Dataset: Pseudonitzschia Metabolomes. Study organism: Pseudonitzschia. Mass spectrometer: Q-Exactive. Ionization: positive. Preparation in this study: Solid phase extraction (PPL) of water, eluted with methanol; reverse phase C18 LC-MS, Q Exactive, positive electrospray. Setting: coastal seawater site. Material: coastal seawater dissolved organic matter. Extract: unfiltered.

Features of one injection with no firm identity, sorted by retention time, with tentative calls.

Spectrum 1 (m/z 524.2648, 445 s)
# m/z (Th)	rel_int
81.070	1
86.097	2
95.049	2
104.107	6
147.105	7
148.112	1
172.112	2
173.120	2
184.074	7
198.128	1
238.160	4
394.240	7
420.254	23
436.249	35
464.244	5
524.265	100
Fragments with one fitting formula: 104.107 C5H14NO+, 86.097 C5H12N+. Possible markers: 104.107 (choline).

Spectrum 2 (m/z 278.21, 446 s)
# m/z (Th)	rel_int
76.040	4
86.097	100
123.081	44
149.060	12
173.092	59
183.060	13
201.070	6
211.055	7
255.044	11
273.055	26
Fragments with one fitting formula: 123.081 C8H11O+, 86.097 C5H12N+. Possible markers: 86.097 (leucine or isoleucine immonium).

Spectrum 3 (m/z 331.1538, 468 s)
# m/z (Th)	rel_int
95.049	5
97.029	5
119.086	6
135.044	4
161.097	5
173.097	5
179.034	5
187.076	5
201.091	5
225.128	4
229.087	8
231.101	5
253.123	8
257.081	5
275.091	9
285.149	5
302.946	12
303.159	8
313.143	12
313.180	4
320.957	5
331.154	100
Fragments with one fitting formula: 119.086 C9H11+, 97.029 C5H5O2+, 95.049 C6H7O+.
